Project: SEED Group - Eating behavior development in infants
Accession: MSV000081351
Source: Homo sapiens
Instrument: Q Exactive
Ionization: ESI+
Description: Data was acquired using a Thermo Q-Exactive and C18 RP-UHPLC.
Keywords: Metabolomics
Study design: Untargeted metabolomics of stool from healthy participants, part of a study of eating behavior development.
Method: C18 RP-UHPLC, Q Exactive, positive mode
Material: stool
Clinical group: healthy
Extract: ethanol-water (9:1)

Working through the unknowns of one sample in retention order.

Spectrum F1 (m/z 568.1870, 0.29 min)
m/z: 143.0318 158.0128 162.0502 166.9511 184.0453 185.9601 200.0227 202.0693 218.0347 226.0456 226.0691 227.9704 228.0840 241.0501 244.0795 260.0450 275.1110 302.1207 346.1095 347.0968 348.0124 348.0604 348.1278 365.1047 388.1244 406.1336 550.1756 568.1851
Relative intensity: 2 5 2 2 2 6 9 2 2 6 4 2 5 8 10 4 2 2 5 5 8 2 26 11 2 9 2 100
ion: [C4H8NaO4+] - - - [C4H10NO7+] - - [C6H13NNaO5+] - - [C8H13NNaO5+] - [C8H15NNaO5+] [C14H9O4+] [C8H15NNaO6+] - [C10H20NaO7+] [C11H21NNaO7+] [C12H21NNaO9+] [C14H19O10+] - - - [C12H22NaO11+] - - [C20H33NNaO15+] [C20H35NNaO16+ precursor]
Interpretation: Tentatively Glycan Lacto-N-triaose, CC(=O)NC1C(OC2C(O)C(CO)OC(OC3C(CO)OC(O)C(O)C3O)C2O)OC(CO)C(O)C1O or a related isomer (C20H35NO16, [M+Na]+). This scan alone may not settle the call. (p = 0.51).
Ranked candidates for C20H35NO16 [M+Na]+: Glycan Lacto-N-triaose, CC(=O)NC1C(OC2C(O)C(CO)OC(OC3C(CO)OC(O)C(O)C3O)C2O)OC(CO)C(O)C1O: 11%; beta-GlcpNAc-(1->4)-Galp-(1->4)-Glcp, CC(=O)NC1C(OC2C(CO)OC(OC3C(CO)OC(O)C(O)C3O)C(O)C2O)OC(CO)C(O)C1O: 9%; beta-GlcpNAc-(1->4)-Galp-(1->3)-Galp, CC(=O)NC1C(OC2C(CO)OC(OC3C(O)C(O)OC(CO)C3O)C(O)C2O)OC(CO)C(O)C1O: 5%; CC(=O)NC1C(OC2C(O)C(CO)OC(OC3C(O)OC(CO)C(O)C3O)C2O)OC(CO)C(O)C1O: 3%; alpha-GlcpNAc-(1->3)-[alpha-Glcp-(1->2)]-Galp, CC(=O)NC1C(OC2C(O)C(CO)OC(O)C2OC2OC(CO)C(O)C(O)C2O)OC(CO)C(O)C1O: 3%; something else: 69%

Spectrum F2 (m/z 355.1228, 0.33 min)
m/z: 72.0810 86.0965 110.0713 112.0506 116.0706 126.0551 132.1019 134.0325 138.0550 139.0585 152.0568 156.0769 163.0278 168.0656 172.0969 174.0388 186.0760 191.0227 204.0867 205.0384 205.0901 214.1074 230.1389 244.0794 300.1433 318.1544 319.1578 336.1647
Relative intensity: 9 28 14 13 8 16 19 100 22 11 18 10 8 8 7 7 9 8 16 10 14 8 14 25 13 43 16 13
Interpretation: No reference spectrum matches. No confident formula. By mass alone: 172.0969 C8H14NO3+, 168.0656 C8H10NO3+, 156.0769 C6H10N3O2+, 138.0550 C7H8NO2+, 132.1019 C6H14NO2+, 126.0551 C6H8NO2+, 116.0706 C5H10NO2+, 112.0506 C4H6N3O+, 110.0713 C5H8N3+, 86.0965 C5H12N+, 72.0810 C4H10N+. Commonly read as 86.0965 (leucine or isoleucine immonium), though other structures fit.

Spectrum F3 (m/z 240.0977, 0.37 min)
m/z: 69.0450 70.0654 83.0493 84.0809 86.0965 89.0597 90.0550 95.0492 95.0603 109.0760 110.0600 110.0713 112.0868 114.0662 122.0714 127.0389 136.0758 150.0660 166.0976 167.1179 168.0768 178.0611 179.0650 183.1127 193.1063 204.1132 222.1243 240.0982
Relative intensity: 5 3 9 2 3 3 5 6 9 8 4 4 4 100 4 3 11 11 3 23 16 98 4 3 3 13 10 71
ion: [C3H5N2+] - [C5H7O+] - - - [C3H8NO2+] [C6H7O+] [C5H7N2+] [C6H9N2+] - [C5H8N3+] - [C4H8N3O+] - - [C8H10NO+] [C7H8N3O+] - - [C7H10N3O2+] [C8H8N3O2+] - - - - - [C10H14N3O4+ precursor]
Interpretation: Ion formula probably C10H14N3O4+. (p = 0.67)

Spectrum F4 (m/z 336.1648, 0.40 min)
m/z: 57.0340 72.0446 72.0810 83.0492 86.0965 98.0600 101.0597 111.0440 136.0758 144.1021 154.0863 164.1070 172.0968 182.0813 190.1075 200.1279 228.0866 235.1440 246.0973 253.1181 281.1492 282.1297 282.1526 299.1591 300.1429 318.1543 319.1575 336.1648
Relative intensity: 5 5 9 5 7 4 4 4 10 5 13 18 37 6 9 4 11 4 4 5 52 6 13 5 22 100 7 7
ion: [C3H5O+] [C3H6NO+] [C4H10N+] [C5H7O+] [C5H12N+] [C5H8NO+] [C5H9O2+] [C6H7O2+] [C8H10NO+] [C7H14NO2+] [C8H12NO2+] [C10H14NO+] [C8H14NO3+] [C9H12NO3+] [C8H16NO4+] [C10H18NO3+] - - [C10H16NO6+] - - - - - [C14H22NO6+] [C14H24NO7+] - [C14H26NO8+ precursor]
Interpretation: Ion formula probably C14H26NO8+. (p = 0.70)

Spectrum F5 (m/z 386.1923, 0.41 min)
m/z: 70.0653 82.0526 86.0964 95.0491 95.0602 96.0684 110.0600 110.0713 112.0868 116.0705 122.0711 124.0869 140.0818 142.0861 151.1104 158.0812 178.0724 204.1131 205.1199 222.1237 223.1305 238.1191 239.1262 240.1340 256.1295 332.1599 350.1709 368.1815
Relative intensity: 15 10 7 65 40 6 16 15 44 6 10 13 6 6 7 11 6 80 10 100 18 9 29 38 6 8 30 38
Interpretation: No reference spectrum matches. Candidate ion formulas, none certain: C17H28N3O7+ 0.89. If right, neutral C17H27N3O7, [M+H]+. Assuming C17H28N3O7+: main product ions: 368.1815 C17H26N3O6+, 350.1709 C17H24N3O5+, 332.1599 C17H22N3O4+, 256.1295 C11H18N3O4+, 240.1340 C11H18N3O3+, 238.1191 C11H16N3O3+, 222.1237 C11H16N3O2+, 204.1131 C11H14N3O+, 158.0812 C7H12NO3+, 142.0861 C7H12NO2+, 140.0818 C6H10N3O+, 124.0869 C6H10N3+, 122.0711 C6H8N3+, 116.0705 C5H10NO2+, 112.0868 C5H10N3+, 110.0713 C5H8N3+, 110.0600 C6H8NO+, 95.0602 C5H7N2+, 95.0491 C6H7O+, 86.0964 C5H12N+, 70.0653 C4H8N+. Losses from the precursor: H2O to 368.1815, 2 H2O to 350.1709, C6H10O4 to 240.1340.

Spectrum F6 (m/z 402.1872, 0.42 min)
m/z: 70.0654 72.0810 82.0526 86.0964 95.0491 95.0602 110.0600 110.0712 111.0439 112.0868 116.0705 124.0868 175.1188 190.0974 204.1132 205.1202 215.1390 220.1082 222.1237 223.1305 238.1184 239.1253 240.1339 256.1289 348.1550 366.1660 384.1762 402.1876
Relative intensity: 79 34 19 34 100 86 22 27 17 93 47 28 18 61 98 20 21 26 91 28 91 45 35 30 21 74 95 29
ion: [C4H8N+] [C4H10N+] - [C5H12N+] [C6H7O+] [C5H7N2+] [C6H8NO+] [C5H8N3+] [C6H7O2+] [C5H10N3+] [C5H10NO2+] [C6H10N3+] - [C10H12N3O+] [C11H14N3O+] [C11H15N3O+•] [C10H19N2O3+] [C11H14N3O2+] [C11H16N3O2+] [C11H17N3O2+•] [C11H16N3O3+] [C11H17N3O3+•] [C11H18N3O3+] [C11H18N3O4+] [C17H22N3O5+] [C17H24N3O6+] [C17H26N3O7+] [C17H28N3O8+ precursor]
Interpretation: Ion formula probably C17H28N3O8+. (p = 0.74)

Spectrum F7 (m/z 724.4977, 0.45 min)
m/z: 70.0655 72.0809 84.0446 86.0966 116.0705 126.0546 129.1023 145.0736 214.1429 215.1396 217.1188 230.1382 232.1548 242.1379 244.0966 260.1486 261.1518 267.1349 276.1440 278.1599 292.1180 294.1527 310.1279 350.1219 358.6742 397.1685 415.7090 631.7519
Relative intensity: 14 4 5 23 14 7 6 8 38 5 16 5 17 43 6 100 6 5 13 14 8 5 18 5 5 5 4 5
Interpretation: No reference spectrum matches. No confident formula. By mass alone: 129.1023 C6H13N2O+, 116.0705 C5H10NO2+, 86.0966 C5H12N+, 70.0655 C4H8N+. Commonly read as 86.0966 (leucine or isoleucine immonium), though other structures fit.

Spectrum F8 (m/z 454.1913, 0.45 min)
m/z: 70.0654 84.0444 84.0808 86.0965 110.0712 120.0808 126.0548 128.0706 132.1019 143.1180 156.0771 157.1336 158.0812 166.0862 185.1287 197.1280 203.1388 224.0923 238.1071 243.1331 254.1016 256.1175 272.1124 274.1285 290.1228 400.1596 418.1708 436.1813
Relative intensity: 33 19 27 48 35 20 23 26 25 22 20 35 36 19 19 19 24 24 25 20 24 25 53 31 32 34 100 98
ion: [C4H8N+] [C4H6NO+] [C5H10N+] [C5H12N+] - [C8H10N+] [C6H8NO2+] [C6H10NO2+] [C6H14NO2+] - - - [C7H12NO3+] [C9H12NO2+] - - - [C11H14NO4+] [C12H16NO4+] - - [C12H18NO5+] [C12H18NO6+] [C12H20NO6+] [C12H20NO7+] [C18H26NO9+] [C18H28NO10+] [C18H30NO11+]
Interpretation: Ion formula probably C18H32NO12+. (p = 0.83)

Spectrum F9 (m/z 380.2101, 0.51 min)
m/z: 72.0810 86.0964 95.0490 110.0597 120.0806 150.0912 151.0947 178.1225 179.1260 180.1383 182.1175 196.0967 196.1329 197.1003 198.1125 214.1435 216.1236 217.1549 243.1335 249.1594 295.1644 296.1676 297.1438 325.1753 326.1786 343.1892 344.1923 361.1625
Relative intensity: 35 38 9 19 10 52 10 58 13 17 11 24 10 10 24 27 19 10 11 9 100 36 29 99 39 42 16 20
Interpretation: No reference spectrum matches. No confident formula. By mass alone: 150.0912 C9H12NO+, 120.0806 C8H10N+, 95.0490 C6H7O+, 86.0964 C5H12N+, 72.0810 C4H10N+. Commonly read as 86.0964 (leucine or isoleucine immonium), though other structures fit.

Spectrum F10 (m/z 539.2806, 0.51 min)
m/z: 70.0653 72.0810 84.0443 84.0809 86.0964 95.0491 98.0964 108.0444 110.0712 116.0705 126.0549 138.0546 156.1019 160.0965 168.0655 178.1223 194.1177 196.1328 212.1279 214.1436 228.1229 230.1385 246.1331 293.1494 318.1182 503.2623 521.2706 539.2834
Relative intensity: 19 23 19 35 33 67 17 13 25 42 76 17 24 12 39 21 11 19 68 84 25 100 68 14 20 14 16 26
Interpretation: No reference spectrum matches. Candidate ion formulas, none certain: C23H43N2O12+ 0.72. If right, neutral C23H42N2O12, [M+H]+. Assuming C23H43N2O12+: fragment formulas: 521.2706 C23H41N2O11+, 318.1182 C13H20NO8+, 293.1494 C15H21N2O4+, 246.1331 C11H20NO5+, 230.1385 C11H20NO4+, 228.1229 C11H18NO4+, 214.1436 C11H20NO3+, 212.1279 C11H18NO3+, 196.1328 C11H18NO2+, 194.1177 C11H16NO2+, 178.1223 C11H16NO+, 168.0655 C8H10NO3+, 160.0965 C7H14NO3+, 156.1019 C8H14NO2+, 138.0546 C7H8NO2+, 126.0549 C6H8NO2+, 116.0705 C5H10NO2+, 108.0444 C6H6NO+, 98.0964 C6H12N+, 95.0491 C6H7O+, 86.0964 C5H12N+, 84.0809 C5H10N+, 84.0443 C4H6NO+, 72.0810 C4H10N+, 70.0653 C4H8N+. Losses from the precursor: H2O to 521.2706.

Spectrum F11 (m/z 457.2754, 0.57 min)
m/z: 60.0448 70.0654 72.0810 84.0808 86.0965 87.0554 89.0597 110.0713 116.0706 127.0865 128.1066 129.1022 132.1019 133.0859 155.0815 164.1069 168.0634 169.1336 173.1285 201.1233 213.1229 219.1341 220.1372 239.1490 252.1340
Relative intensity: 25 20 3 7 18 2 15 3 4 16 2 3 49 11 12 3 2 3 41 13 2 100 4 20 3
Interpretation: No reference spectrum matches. Candidate ion formulas, none certain: C19H41N2O10+ 0.10. By mass alone: 173.1285 C8H17N2O2+, 155.0815 C7H11N2O2+, 132.1019 C6H14NO2+, 127.0865 C6H11N2O+, 89.0597 C4H9O2+, 86.0965 C5H12N+, 84.0808 C5H10N+, 70.0654 C4H8N+, 60.0448 C2H6NO+. Commonly read as 89.0597 (polyethylene glycol unit), 86.0965 (leucine or isoleucine immonium), 70.0654 (proline immonium), though other structures fit.

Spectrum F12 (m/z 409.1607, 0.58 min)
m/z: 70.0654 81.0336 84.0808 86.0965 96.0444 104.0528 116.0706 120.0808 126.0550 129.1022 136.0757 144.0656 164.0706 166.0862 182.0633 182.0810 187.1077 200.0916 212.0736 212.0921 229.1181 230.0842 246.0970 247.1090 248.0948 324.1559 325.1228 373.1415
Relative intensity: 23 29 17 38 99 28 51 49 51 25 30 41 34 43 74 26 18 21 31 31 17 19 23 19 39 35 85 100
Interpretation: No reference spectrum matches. No confident formula. Losses from the precursor: C6H10O5 to 247.1090. By mass alone: 144.0656 C6H10NO3+, 136.0757 C8H10NO+, 129.1022 C6H13N2O+, 126.0550 C6H8NO2+, 120.0808 C8H10N+, 116.0706 C5H10NO2+, 96.0444 C5H6NO+, 86.0965 C5H12N+, 84.0808 C5H10N+, 81.0336 C5H5O+, 70.0654 C4H8N+. Commonly read as 136.0757 (tyrosine immonium), 120.0808 (phenylalanine immonium), 86.0965 (leucine or isoleucine immonium), though other structures fit.

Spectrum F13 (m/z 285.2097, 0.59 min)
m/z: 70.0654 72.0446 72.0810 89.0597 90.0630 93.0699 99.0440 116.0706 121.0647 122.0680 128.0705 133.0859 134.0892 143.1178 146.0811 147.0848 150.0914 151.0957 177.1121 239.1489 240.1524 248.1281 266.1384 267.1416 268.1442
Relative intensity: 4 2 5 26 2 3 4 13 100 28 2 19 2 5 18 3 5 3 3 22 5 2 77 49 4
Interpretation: Ion formula probably C12H30NO6+. The selected precursor is its M+1 isotope peak. (p = 0.75)

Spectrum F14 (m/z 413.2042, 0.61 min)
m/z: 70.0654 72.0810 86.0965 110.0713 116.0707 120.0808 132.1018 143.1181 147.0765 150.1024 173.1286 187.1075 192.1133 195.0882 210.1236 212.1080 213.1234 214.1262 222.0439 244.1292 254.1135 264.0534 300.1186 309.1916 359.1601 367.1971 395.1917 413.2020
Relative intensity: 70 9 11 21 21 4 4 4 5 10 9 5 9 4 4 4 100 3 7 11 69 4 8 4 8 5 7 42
ion: [C4H8N+] [C4H10N+] [C5H12N+] [C5H8N3+] [C5H10NO2+] [C8H10N+] [C6H14NO2+] - [C5H11N2O3+] [C8H12N3+] [C8H17N2O2+] [C8H15N2O3+] [C10H14N3O+] - [C10H16N3O2+] - [C10H17N2O3+] - - [C10H18N3O4+] [C11H16N3O4+] - [C12H18N3O6+] - - [C17H27N4O5+] [C18H27N4O6+] [C18H29N4O7+ precursor]
Interpretation: Ion formula probably C18H29N4O7+. This ion alone may not settle the call. (p = 0.70)

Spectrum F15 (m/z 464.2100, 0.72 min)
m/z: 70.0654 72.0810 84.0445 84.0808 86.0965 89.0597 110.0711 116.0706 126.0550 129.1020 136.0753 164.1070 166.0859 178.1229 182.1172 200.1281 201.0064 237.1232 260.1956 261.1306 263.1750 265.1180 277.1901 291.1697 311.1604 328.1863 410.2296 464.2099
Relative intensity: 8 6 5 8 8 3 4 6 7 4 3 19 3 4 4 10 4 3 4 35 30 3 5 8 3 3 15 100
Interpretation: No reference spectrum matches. No confident formula. Losses from the precursor: C8H13NO5 to 261.1306. By mass alone: 164.1070 C10H14NO+, 126.0550 C6H8NO2+, 116.0706 C5H10NO2+, 110.0711 C5H8N3+, 89.0597 C4H9O2+, 86.0965 C5H12N+, 84.0808 C5H10N+, 84.0445 C4H6NO+, 72.0810 C4H10N+, 70.0654 C4H8N+. Commonly read as 86.0965 (leucine or isoleucine immonium), 84.0808 (lysine or pipecolate immonium), 70.0654 (proline immonium), though other structures fit.
